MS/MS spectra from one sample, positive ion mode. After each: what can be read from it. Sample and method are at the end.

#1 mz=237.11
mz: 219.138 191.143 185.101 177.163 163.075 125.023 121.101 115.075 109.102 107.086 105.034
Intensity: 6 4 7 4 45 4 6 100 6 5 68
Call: Small ions: 115.075 C6H11O2+, 109.102 C8H13+. No formula scored well. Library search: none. tR 3.8 min.

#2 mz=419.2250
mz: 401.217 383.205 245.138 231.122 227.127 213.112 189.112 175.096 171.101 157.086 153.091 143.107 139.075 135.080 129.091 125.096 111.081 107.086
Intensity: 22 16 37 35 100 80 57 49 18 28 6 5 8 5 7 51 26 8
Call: Small ions: 171.101 C9H15O3+, 157.086 C8H13O3+, 143.107 C8H15O2+, 129.091 C7H13O2+, 125.096 C8H13O+, 111.081 C7H11O+, 107.086 C8H11+. No formula scored well. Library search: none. tR 3.8 min.

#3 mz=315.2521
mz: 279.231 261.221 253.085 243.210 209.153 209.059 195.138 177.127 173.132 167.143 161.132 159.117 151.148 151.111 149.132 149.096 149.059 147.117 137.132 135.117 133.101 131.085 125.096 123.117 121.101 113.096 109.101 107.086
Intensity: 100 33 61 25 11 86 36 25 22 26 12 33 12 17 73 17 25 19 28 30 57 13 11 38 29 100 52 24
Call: Small ions: 167.143 C11H19O+, 151.148 C11H19+, 137.132 C10H17+, 125.096 C8H13O+, 123.117 C9H15+, 113.096 C7H13O+, 109.101 C8H13+, 107.086 C8H11+. No formula scored well. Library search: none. tR 3.8 min.

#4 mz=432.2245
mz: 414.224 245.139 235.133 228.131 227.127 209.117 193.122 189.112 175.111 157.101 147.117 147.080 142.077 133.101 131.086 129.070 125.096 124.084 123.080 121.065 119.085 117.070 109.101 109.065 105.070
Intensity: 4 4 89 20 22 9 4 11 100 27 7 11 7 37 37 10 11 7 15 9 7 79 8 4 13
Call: Small ions: 157.101 C12H13+, 147.117 C11H15+, 133.101 C10H13+, 131.086 C10H11+, 129.070 C10H9+, 125.096 C8H13O+, 123.080 C8H11O+, 121.065 C8H9O+, 119.085 C9H11+, 117.070 C9H9+, 109.101 C8H13+, 105.070 C8H9+. No formula scored well. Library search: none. tR 3.8 min.

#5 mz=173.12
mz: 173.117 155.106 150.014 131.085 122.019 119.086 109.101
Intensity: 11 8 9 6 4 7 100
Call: Small ions: 131.085 C10H11+, 119.086 C9H11+. No formula scored well. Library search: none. tR 3.7 min.

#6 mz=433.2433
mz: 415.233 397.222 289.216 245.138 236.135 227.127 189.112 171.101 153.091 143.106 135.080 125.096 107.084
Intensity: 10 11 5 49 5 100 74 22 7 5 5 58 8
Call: Probably not a sample metabolite as such: magnesium adduct ion, MgC18H39N3O5S+. Estimated probability 0.54. tR 3.8 min.

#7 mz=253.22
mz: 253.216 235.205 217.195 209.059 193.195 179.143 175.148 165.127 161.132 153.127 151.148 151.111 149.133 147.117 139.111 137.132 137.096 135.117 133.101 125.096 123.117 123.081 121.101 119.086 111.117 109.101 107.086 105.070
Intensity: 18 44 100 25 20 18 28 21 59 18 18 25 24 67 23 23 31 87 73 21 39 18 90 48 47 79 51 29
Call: No formula scored well. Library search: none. tR 3.8 min.

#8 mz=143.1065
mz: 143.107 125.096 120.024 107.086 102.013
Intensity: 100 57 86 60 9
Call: Small ions: 125.096 C8H13O+. No formula scored well. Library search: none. tR 3.9 min.

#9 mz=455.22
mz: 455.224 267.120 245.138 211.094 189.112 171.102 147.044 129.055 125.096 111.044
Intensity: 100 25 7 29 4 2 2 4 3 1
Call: Small ions: 129.055 C6H9O3+, 125.096 C8H13O+. No formula scored well. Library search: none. tR 3.8 min.

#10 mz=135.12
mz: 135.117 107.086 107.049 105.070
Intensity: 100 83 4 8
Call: No formula scored well. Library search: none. tR 3.8 min.

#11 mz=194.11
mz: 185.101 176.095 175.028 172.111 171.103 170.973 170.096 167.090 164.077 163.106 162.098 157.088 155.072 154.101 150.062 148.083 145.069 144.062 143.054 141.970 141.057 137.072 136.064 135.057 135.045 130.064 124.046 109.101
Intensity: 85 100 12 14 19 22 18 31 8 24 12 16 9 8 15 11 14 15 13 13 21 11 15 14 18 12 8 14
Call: No formula scored well. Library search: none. tR 3.7 min.

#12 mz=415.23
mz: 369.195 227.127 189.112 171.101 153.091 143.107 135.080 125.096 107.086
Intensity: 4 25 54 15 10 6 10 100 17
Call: Small ions: 171.101 C9H15O3+, 143.107 C8H15O2+, 135.080 C9H11O+, 125.096 C8H13O+, 107.086 C8H11+. No formula scored well. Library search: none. tR 3.8 min.

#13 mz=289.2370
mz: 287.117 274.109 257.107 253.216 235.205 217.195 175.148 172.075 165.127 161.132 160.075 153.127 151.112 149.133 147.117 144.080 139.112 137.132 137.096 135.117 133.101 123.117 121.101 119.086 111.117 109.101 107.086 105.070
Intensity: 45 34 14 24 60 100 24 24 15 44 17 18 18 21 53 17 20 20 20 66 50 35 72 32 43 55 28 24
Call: Small ions: 144.080 C10H10N+, 111.117 C8H15+. No formula scored well. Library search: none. tR 3.9 min.

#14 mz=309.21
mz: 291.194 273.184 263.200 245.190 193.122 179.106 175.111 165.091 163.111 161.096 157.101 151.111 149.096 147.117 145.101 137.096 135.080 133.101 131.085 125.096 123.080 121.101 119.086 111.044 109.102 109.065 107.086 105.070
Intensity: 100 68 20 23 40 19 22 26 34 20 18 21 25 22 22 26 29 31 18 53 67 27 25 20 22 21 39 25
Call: Small ions: 147.117 C11H15+, 145.101 C11H13+, 133.101 C10H13+, 131.085 C10H11+, 119.086 C9H11+, 109.102 C8H13+, 109.065 C7H9O+, 107.086 C8H11+, 105.070 C8H9+. No formula scored well. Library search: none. tR 3.9 min.

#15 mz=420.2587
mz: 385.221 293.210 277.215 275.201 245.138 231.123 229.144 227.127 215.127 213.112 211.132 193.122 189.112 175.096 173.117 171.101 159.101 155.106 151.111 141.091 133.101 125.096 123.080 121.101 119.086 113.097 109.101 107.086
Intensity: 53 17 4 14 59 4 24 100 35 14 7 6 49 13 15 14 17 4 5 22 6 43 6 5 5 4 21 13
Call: Small ions: 173.117 C9H17O3+, 159.101 C8H15O3+, 141.091 C8H13O2+, 133.101 C10H13+, 125.096 C8H13O+, 123.080 C8H11O+, 109.101 C8H13+, 107.086 C8H11+. No formula scored well. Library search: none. tR 3.9 min.

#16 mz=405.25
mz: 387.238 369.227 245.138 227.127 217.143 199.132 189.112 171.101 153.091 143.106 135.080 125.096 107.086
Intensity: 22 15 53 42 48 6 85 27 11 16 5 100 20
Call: Small ions: 171.101 C9H15O3+, 143.106 C8H15O2+, 135.080 C9H11O+, 125.096 C8H13O+, 107.086 C8H11+. No formula scored well. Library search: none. tR 3.8 min.

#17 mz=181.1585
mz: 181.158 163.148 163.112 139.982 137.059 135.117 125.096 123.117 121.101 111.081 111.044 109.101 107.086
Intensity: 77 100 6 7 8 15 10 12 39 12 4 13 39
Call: Small ions: 163.148 C12H19+, 135.117 C10H15+, 125.096 C8H13O+, 123.117 C9H15+, 111.081 C7H11O+, 109.101 C8H13+, 107.086 C8H11+. No formula scored well. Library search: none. tR 3.9 min.

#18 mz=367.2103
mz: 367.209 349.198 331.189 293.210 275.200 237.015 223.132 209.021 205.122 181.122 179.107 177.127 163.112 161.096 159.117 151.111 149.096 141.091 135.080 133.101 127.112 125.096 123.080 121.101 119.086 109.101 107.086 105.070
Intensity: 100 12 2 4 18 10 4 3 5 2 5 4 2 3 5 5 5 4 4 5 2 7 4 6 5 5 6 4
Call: Small ions: 163.112 C11H15O+, 159.117 C12H15+, 151.111 C10H15O+, 149.096 C10H13O+, 141.091 C8H13O2+, 135.080 C9H11O+, 133.101 C10H13+, 127.112 C8H15O+, 125.096 C8H13O+, 123.080 C8H11O+, 119.086 C9H11+, 109.101 C8H13+, 107.086 C8H11+, 105.070 C8H9+. No formula scored well. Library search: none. tR 3.9 min.

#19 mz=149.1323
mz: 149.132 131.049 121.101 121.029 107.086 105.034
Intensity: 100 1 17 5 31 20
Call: Small ions: 107.086 C8H11+. No formula scored well. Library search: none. tR 3.8 min.

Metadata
Organisms in the study include: Homo sapiens, Felis catus
Instrument: qExactive
Preparation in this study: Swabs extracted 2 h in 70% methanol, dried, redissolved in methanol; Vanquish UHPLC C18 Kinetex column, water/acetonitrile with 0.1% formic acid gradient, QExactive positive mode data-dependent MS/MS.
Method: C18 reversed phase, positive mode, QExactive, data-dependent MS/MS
Extract: 70% methanol swab extract
Data set: Fermentation Festival Samples GNPS
